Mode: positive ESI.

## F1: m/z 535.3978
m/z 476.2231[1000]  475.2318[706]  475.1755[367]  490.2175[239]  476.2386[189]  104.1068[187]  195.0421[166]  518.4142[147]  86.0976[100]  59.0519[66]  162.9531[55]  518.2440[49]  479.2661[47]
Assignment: By mass alone: 104.1068 C5H14NO+, 86.0976 C5H12N+. It comes off at 98 s.

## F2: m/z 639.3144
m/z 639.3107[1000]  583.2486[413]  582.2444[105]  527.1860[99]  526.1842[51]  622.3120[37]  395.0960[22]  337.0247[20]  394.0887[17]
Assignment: Formula candidates: C29H52O13P+ (86% of fragment height); C34H48NaO10+ (90% of fragment height). It comes off at 166 s.

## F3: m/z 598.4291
m/z 405.3740[1000][C27H49O2+]  598.4369[509][C33H60NO8+ precursor]  557.1044[269]  527.4901[158]  545.4923[158]  563.4955[158]  545.3948[148]  581.5237[144]  563.3881[131]  557.1284[90]  581.2704[89]  447.3269[78]  581.2906[78]  563.5146[76]  581.4929[69]  581.3881[67]  470.3728[62]  545.5150[59]  581.4354[55]  545.3679[48]  581.5719[44]  541.0793[43]
Assignment: Likely formula C33H56O8 ([M+NH4]+, ion C33H60NO8+). This scan alone may not settle the call. Estimated probability 0.79. It comes off at 234 s.
Candidates for C33H56O8 [M+NH4]+, with the chance of each: CCCCCCCCCCCCCCCCCCCCCc1cc(O)cc(OC2OC(C(=O)O)C(O)C(O)C2O)c1 (in silico) (15%); other (85%)

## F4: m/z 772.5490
m/z 772.5596[1000][C42H79NO9P+ precursor]  184.0734[390][C5H15NO4P+]  193.9604[29]  698.5069[28]  698.5405[28]  689.0056[27]  639.4556[26][C40H64O4P+]
Assignment: Probably PC 34:3;O, C42H78NO9P, as [M+H]+. Estimated probability 0.81. It comes off at 318 s.

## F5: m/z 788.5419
m/z 184.0731[1000][C5H15NO4P+]  185.0763[465]  186.0779[191]  786.0706[93]
Assignment: Probably PS 36:2, C42H78NO10P, as [M+H]+. Estimated probability 0.84. It comes off at 425 s.

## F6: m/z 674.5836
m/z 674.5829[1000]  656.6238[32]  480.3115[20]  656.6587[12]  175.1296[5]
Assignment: Ion formula C41H81KNO3+; adduct and structure open. Another ion of the same compound would help confirm this. It comes off at 529 s.

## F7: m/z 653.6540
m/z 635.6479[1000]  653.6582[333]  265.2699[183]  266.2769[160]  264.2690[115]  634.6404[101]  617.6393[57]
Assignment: Formula candidates: C41H85N2O3+ (62% of fragment height). Mass differences fit H2O to 635.6479. It comes off at 541 s.

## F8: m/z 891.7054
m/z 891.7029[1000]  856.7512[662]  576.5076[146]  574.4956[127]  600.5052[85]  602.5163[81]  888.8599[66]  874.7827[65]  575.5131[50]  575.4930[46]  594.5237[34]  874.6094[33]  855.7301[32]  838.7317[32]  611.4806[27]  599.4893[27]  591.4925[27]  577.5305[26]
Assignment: Ion formula C55H96NaO7+; adduct and structure open. Another ion of the same compound would help confirm this. It comes off at 555 s.

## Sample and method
Method: positive mode
Run type: pooled QC
Title: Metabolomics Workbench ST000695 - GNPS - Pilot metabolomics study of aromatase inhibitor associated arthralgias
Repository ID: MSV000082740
